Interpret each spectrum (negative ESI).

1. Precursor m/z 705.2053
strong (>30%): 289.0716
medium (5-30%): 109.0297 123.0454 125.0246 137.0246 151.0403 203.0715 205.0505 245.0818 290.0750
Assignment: Fragments with one fitting formula: 125.0246 C6H5O3-, 123.0454 C7H7O2-, 109.0297 C6H5O2-. Formula candidates: C33H37O17- (100% of fragment height). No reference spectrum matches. Energy setting: 27.5.

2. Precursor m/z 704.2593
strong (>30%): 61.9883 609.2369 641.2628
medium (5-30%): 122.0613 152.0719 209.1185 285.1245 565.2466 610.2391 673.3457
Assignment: Formula candidates: C36H42F3NO8P- (95% of fragment height). Under C36H42F3NO8P-: fragments: 609.2369 C35H37F3O4P-, 209.1185 C12H17O3-, 152.0719 C8H10NO2-, 122.0613 C7H8NO-. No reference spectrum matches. Energy setting: 27.5.

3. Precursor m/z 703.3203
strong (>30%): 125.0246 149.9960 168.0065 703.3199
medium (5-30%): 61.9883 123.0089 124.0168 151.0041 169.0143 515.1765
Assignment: Fragments with one fitting formula: 125.0246 C6H5O3-. No confident formula. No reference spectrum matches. Energy setting: 27.5.

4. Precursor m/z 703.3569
strong (>30%): 61.9883 207.1026 [C12H15O3-] 209.1182 [C12H17O3-]
medium (5-30%): 59.0137 [C2H3O2-] 109.0660 [C7H9O-] 163.1130 [C11H15O-] 225.1131 [C12H17O4-] 227.1287 [C12H19O4-] 635.3085 [C33H47O12- (loss of CH8O3)] 671.3297 [C33H51O14- (loss of CH4O)]
Assignment: Best ion formula, uncertain: C34H55O15-. Energy setting: 27.5.

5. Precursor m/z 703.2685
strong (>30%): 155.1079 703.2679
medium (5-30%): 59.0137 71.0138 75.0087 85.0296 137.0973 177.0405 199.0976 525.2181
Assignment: Fragments with one fitting formula: 155.1079 C9H15O2-, 137.0973 C9H13O-, 85.0296 C4H5O2-, 75.0087 C2H3O3-, 71.0138 C3H3O2-, 59.0137 C2H3O2-. Formula candidates: C28H47O20- (97% of fragment height). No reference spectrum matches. Energy setting: 27.5.

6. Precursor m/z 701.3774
strong (>30%): 209.1183 [C12H17O3-] 223.1339 [C13H19O3-]
medium (5-30%): 61.9883 195.1390 [C12H19O2-] 205.1235 [C13H17O2-] 210.1217 224.1375 227.1290 [C12H19O4-] 253.0929 [C9H17O8-] 459.2233 [C22H35O10-]
Assignment: Best ion formula, uncertain: C35H57O14-. Energy setting: 27.5.

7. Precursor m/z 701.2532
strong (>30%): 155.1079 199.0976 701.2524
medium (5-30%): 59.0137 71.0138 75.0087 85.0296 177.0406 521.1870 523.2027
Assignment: Fragments with one fitting formula: 155.1079 C9H15O2-, 85.0296 C4H5O2-, 75.0087 C2H3O3-, 71.0138 C3H3O2-, 59.0137 C2H3O2-. Formula candidates: C27H46N2O17P- (97% of fragment height). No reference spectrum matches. Energy setting: 27.5.

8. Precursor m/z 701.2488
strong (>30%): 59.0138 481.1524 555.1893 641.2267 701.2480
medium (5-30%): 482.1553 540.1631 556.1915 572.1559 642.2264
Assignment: Fragments with one fitting formula: 59.0138 C2H3O2-. Formula candidates: C41H36F2N4O3P- (100% of fragment height). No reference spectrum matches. Energy setting: 27.5.

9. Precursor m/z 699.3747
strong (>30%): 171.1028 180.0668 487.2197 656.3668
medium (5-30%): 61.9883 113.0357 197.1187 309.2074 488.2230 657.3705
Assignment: Fragments with one fitting formula: 171.1028 C9H15O3-, 113.0357 C4H5N2O2-. Formula candidates: C38H50F3N4O5- (96% of fragment height). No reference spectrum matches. Energy setting: 27.5.

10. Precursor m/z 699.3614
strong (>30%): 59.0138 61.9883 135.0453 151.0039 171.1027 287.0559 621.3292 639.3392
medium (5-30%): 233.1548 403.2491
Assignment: Fragments with one fitting formula: 171.1027 C9H15O3-, 59.0138 C2H3O2-. No confident formula. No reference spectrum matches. Energy setting: 27.5.

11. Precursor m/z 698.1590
strong (>30%): 271.0244 299.0196 301.0351 [C15H9O7-] 635.1624
medium (5-30%): 61.9883 300.0247 446.0850 [C21H18O11-•] 447.0915 636.1656 666.2299
Assignment: Best ion formula, uncertain: C29H32NO19-. Energy setting: 27.5.

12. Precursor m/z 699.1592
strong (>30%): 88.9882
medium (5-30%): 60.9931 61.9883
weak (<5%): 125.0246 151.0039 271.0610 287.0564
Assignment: Formula candidates: C21H35N2O24- (93% of fragment height). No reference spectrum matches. Energy setting: 27.5.

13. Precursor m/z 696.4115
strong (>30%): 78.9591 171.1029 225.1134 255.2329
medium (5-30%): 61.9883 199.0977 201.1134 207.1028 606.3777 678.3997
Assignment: Fragments with one fitting formula: 171.1029 C9H15O3-. No confident formula. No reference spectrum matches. Energy setting: 27.5.

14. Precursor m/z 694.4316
strong (>30%): 209.1182 [C12H17O3-] 255.2326 [C16H31O2-] 694.4315 [C34H65NO11P- (precursor)]
medium (5-30%): 78.9590 [O3P-] 83.0503 [C5H7O-] 140.0121 [C2H7NO4P-] 163.1130 [C11H15O-] 210.1219 227.1287 [C12H19O4-] 662.4042 [C33H61NO10P- (loss of CH4O)]
Assignment: A weak lead: PE 29:1;O3, C34H66NO11P, [M-H]-. Energy setting: 27.5.

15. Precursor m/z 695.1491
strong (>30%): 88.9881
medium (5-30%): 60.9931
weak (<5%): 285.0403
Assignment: No confident formula. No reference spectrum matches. Energy setting: 27.5.

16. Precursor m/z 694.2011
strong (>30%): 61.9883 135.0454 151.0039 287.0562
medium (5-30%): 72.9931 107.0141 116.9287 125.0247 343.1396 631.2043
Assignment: Fragments with one fitting formula: 125.0247 C6H5O3-, 72.9931 C2HO3-. No confident formula. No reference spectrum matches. Energy setting: 27.5.

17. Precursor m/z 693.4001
strong (>30%): 152.9960 [C3H6O5P-] 209.1182 [C12H17O3-] 255.2327 [C16H31O2-] 693.3997 [C34H62O12P- (precursor)]
medium (5-30%): 78.9591 [O3P-] 227.1286 [C12H19O4-] 256.2362 363.1213 [C15H24O8P-]
weak (<5%): 171.0065 [C3H8O6P-] 437.1588 [C18H30O10P-]
Assignment: Best ion formula, uncertain: C34H62O12P-. Energy setting: 27.5.

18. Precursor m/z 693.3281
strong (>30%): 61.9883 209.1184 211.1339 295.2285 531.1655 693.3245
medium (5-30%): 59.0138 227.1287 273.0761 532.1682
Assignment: Fragments with one fitting formula: 59.0138 C2H3O2-. No confident formula. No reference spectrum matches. Energy setting: 27.5.

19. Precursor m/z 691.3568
strong (>30%): 293.2121 [C18H29O3-]
medium (5-30%): 59.0138 [C2H3O2-] 61.9883 71.0139 [C3H3O2-] 89.0245 [C3H5O3-] 101.0246 [C4H5O3-] 195.1391 [C12H19O2-] 294.2157 397.1353 [C15H25O12-] 415.1457 [C15H27O13-]
Assignment: Best ion formula, uncertain: C33H55O15-. Energy setting: 27.5.

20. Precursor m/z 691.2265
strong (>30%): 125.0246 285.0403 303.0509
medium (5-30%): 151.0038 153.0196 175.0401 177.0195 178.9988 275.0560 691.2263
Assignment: Fragments with one fitting formula: 125.0246 C6H5O3-. No confident formula. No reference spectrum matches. Energy setting: 27.5.

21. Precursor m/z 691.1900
strong (>30%): 119.0504 [C8H7O-] 163.0402 [C9H7O3-] 191.0562 [C7H11O6-] 337.0928 [C16H17O8-]
medium (5-30%): 85.0296 [C4H5O2-] 93.0346 [C6H5O-] 173.0456 [C7H9O5-] 338.0959 353.0876 [C16H17O9-]
weak (<5%): 135.0455 [C8H7O2-]
Assignment: Likely formula C32H36O17 ([M-H]-, ion C32H35O17-). Likely class: Organooxygen compounds. Energy setting: 27.5.

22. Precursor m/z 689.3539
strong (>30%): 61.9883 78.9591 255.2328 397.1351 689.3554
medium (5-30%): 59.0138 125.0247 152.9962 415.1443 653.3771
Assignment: Precursor loses HCl to 653.3771. Fragments with one fitting formula: 125.0247 C6H5O3-, 59.0138 C2H3O2-. No confident formula. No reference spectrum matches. Energy setting: 27.5.

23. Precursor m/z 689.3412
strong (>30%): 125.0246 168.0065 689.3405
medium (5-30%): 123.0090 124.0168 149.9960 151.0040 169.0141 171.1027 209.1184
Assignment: Fragments with one fitting formula: 171.1027 C9H15O3-, 125.0246 C6H5O3-. No confident formula. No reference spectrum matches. Energy setting: 27.5.

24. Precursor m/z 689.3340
strong (>30%): 61.9883 71.0138 [C3H3O2-] 78.9591 152.9959 209.1183 [C12H17O3-]
medium (5-30%): 145.0297 [C9H5O2-] 171.1028 [C9H15O3-] 207.1028 [C12H15O3-] 225.1131 [C12H17O4-] 657.3405
Assignment: Best ion formula, uncertain: C33H53O15-. Energy setting: 27.5.

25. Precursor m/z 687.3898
strong (>30%): 78.9591 [O3P-] 152.9960 [C3H6O5P-] 223.1339 [C13H19O3-] 451.1737 [C19H32O10P-] 687.3895 [C35H60O11P- (precursor)]
medium (5-30%): 195.1392 [C12H19O2-] 205.1234 [C13H17O2-] 224.1369 253.2171 [C16H29O2-] 452.1770
Assignment: Likely formula C35H61O11P ([M-H]-, ion C35H60O11P-). Likely class: Glycerophospholipids. Energy setting: 27.5.

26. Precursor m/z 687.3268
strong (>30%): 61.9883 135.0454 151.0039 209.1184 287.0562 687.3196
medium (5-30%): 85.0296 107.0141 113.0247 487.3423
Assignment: Fragments with one fitting formula: 113.0247 C5H5O3-, 85.0296 C4H5O2-. Commonly read as 113.0247 (hexuronic acid or hexose fragment), though other structures fit. No confident formula. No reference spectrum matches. Energy setting: 27.5.

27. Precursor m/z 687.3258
strong (>30%): 171.1028 [C9H15O3-] 209.1183 [C12H17O3-]
medium (5-30%): 61.9883 71.0138 [C3H3O2-] 205.0871 [C12H13O3-] 223.0978 [C12H15O4-] 223.1333 [C13H19O3-] 227.1288 [C12H19O4-] 253.0923 [C9H17O8-] 687.3228 [C33H51O15- (precursor)]
Assignment: Best ion formula, uncertain: C33H51O15-. Energy setting: 27.5.

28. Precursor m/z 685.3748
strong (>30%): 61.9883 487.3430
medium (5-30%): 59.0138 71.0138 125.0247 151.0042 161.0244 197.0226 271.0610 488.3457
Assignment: Fragments with one fitting formula: 125.0247 C6H5O3-, 71.0138 C3H3O2-, 59.0138 C2H3O2-. No confident formula. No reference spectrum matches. Energy setting: 27.5.

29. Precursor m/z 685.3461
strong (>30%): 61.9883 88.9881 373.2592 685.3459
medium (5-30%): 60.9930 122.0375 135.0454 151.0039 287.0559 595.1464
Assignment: No confident formula. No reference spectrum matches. Energy setting: 27.5.

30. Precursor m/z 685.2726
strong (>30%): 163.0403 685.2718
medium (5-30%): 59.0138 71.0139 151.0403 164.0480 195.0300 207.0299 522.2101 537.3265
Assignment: Fragments with one fitting formula: 71.0139 C3H3O2-, 59.0138 C2H3O2-. No confident formula. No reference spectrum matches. Energy setting: 27.5.

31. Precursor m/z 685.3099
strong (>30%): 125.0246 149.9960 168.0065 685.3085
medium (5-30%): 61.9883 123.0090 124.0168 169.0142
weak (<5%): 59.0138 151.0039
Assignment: Fragments with one fitting formula: 125.0246 C6H5O3-, 59.0138 C2H3O2-. No confident formula. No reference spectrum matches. Energy setting: 27.5.

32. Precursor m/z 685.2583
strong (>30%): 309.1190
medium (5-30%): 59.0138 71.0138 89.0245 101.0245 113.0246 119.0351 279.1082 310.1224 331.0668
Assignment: Fragments with one fitting formula: 119.0351 C4H7O4-, 113.0246 C5H5O3-, 101.0245 C4H5O3-, 89.0245 C3H5O3-, 71.0138 C3H3O2-, 59.0138 C2H3O2-. Commonly read as 89.0245 (lactate), though other structures fit. Formula candidates: C27H46N2O16P- (100% of fragment height). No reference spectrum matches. Energy setting: 27.5.

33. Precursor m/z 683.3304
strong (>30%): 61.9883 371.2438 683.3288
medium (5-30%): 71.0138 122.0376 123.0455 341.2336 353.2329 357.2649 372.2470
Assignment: Fragments with one fitting formula: 123.0455 C7H7O2-, 71.0138 C3H3O2-. No confident formula. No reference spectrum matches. Energy setting: 27.5.

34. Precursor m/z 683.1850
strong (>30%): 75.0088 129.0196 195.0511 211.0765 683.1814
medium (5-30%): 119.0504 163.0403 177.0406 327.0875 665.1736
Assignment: Fragments with one fitting formula: 129.0196 C5H5O4-, 75.0088 C2H3O3-. Formula candidates: C27H39O18S- (97% of fragment height). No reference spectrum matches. Energy setting: 27.5.
